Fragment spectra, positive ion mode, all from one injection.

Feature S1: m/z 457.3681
m=457.367;h=100 precursor, m=123.042;h=14, m=191.181;h=12 C14H23+, m=303.231;h=12 C20H31O2+, m=255.119;h=11, m=189.164;h=9 C14H21+, m=209.080;h=9, m=109.101;h=8 C8H13+, m=197.079;h=8, m=97.066;h=8 C6H9O+, m=149.096;h=8 C10H13O+, m=149.134;h=7 C11H17+, m=251.127;h=7, m=137.056;h=7, m=95.087;h=6 C7H11+, m=237.110;h=6, m=165.091;h=6 C10H13O2+, m=135.118;h=6 C10H15+, m=295.153;h=6, m=267.118;h=5, m=121.102;h=5 C9H13+, m=179.105;h=5 C11H15O2+, m=99.045;h=5 C5H7O2+, m=177.162;h=5 C13H21+, m=187.146;h=4 C14H19+, m=183.065;h=4, m=317.250;h=4 C21H33O2+, m=175.148;h=4 C13H19+.
ID: Likely formula C30H48O3 ([M+H]+, ion C30H49O3+). Class: Prenol lipids. Estimated probability 0.90. Retention time: 7.6 min.

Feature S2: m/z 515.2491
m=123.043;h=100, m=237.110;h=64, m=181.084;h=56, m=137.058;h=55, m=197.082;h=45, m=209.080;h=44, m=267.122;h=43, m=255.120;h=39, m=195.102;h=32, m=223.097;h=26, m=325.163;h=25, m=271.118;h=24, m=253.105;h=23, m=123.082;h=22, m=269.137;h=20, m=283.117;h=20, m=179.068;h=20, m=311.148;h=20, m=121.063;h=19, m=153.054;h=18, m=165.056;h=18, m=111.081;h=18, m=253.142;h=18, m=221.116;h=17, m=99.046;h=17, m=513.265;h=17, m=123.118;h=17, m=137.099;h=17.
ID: Fragments with one fitting formula: 123.118 C9H15+, 99.046 C5H7O2+. Formula candidates: C25H39O11+ (96% of fragment height). Retention time: 8.9 min.

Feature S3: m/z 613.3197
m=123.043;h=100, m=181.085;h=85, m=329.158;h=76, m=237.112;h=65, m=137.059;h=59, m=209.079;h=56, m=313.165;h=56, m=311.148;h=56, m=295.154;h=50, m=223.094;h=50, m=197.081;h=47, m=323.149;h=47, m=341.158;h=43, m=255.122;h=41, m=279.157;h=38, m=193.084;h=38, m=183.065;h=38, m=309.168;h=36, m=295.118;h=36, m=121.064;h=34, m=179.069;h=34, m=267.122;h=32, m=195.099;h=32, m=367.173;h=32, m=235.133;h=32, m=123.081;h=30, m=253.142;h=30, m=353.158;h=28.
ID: Formula candidates: C31H49O12+ (100% of fragment height). Retention time: 9.6 min.

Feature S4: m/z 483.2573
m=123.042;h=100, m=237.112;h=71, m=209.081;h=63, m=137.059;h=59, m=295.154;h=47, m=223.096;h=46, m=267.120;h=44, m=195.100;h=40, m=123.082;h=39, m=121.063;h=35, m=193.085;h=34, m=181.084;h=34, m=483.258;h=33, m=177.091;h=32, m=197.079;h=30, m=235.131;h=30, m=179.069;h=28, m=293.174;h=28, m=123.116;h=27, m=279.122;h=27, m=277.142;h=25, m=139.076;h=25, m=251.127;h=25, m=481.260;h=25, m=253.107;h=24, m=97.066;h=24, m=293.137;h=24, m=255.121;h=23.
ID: Formula candidates: C25H39O9+ (95% of fragment height); C23H40NaO9+ (100% of fragment height). Retention time: 9.7 min.

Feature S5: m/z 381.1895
m=209.079;h=100, m=123.042;h=72, m=123.081;h=56, m=381.193;h=49 precursor, m=195.099;h=38, m=223.096;h=37, m=179.069;h=37, m=193.085;h=35, m=379.172;h=34, m=237.110;h=33, m=137.097;h=30 C9H13O+, m=137.057;h=30, m=323.149;h=29, m=124.087;h=28, m=109.102;h=27 C8H13+, m=251.128;h=27, m=121.062;h=26, m=123.117;h=25 C9H15+, m=179.107;h=24 C11H15O2+, m=109.066;h=24 C7H9O+, m=121.102;h=22 C9H13+, m=163.071;h=22 C8H12NaO2+, m=255.122;h=21, m=183.064;h=21, m=111.044;h=21 C6H7O2+, m=249.111;h=21 C12H18NaO4+, m=169.087;h=20 C9H13O3+, m=111.082;h=20 C7H11O+.
ID: Likely formula C18H30O7 ([M+Na]+, ion C18H30NaO7+). Estimated probability 0.90. Retention time: 10.4 min.

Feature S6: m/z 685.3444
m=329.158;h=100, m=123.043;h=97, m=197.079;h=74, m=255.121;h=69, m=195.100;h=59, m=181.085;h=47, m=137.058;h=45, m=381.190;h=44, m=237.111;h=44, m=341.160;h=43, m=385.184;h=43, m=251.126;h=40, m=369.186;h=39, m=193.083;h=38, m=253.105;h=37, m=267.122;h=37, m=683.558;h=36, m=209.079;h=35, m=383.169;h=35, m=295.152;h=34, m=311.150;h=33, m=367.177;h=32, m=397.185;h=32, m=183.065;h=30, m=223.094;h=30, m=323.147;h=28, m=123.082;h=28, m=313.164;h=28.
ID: Formula candidates: C34H53O14+ (91% of fragment height). Retention time: 10.5 min.

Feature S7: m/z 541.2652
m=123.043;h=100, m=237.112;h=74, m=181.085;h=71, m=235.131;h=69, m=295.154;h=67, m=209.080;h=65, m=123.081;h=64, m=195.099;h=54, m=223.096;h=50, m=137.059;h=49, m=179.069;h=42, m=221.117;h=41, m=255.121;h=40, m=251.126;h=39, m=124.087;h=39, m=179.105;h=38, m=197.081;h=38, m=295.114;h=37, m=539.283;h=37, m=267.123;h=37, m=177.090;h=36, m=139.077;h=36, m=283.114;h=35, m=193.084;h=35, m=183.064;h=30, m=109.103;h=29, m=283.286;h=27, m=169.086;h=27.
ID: Fragments with one fitting formula: 109.103 C8H13+. Formula candidates: C27H41O11+ (96% of fragment height). Retention time: 10.6 min.

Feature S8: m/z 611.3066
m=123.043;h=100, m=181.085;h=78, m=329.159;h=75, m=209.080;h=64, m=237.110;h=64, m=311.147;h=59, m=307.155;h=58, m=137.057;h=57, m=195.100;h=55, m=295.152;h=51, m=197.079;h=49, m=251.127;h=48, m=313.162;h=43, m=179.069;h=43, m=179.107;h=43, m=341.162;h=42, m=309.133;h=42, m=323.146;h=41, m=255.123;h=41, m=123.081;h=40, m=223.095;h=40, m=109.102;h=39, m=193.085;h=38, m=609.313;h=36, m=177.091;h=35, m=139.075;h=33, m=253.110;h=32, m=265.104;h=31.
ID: Fragments with one fitting formula: 109.102 C8H13+. Formula candidates: C31H47O12+ (95% of fragment height). Retention time: 10.6 min.

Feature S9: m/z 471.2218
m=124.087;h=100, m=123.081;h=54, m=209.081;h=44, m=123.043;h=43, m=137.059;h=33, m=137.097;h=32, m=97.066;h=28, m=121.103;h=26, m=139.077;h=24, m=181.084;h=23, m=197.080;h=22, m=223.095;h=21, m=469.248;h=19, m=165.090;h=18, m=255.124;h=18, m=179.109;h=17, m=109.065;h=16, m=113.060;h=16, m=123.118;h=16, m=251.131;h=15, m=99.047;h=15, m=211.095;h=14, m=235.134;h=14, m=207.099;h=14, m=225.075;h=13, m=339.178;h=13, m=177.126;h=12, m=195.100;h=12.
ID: Neutral losses: C5H8O4 to 339.178. Fragments with one fitting formula: 123.118 C9H15+, 121.103 C9H13+. Formula candidates: C23H35O10+ (88% of fragment height). Retention time: 11.0 min.

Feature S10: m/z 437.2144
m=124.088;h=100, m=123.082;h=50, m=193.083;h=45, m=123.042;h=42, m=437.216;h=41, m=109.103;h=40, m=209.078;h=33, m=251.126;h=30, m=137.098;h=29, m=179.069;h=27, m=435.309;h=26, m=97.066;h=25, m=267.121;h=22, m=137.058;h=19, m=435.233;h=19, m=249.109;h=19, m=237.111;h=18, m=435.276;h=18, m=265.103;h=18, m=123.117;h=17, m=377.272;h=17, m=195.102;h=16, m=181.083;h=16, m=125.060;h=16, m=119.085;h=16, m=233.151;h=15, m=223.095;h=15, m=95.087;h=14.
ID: Fragments with one fitting formula: 137.098 C9H13O+, 109.103 C8H13+, 95.087 C7H11+. Formula candidates: C21H34NaO8+ (83% of fragment height). Retention time: 11.1 min.

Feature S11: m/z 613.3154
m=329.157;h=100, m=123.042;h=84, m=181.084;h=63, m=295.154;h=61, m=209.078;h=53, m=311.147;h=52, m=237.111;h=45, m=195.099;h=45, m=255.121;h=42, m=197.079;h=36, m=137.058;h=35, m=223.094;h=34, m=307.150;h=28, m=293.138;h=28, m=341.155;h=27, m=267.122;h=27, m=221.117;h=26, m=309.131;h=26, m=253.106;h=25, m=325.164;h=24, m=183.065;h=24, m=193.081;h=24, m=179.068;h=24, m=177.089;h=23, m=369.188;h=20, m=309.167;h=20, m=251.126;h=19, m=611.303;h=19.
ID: Formula candidates: C38H45O7+ (95% of fragment height). Retention time: 12.7 min.

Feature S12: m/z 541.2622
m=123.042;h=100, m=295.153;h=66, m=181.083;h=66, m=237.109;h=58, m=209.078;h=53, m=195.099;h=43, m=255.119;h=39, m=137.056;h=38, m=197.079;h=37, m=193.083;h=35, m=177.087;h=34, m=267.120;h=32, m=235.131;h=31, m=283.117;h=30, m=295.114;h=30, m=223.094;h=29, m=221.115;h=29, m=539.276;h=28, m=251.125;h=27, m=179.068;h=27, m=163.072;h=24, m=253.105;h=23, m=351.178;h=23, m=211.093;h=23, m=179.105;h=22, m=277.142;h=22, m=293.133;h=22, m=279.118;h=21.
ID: Formula candidates: C25H42NaO11+ (96% of fragment height). Retention time: 13.0 min.

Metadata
Species: Homo sapiens
Acquired on: maXis
Preparation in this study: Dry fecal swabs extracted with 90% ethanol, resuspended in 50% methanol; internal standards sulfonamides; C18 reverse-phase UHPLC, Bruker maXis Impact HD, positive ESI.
Run details: extract: 90% ethanol, resuspended in 50% methanol; method: C18 RP-UHPLC, positive ESI, Bruker maXis Impact HD; material: feces (swab extract)
Data set: feeding study
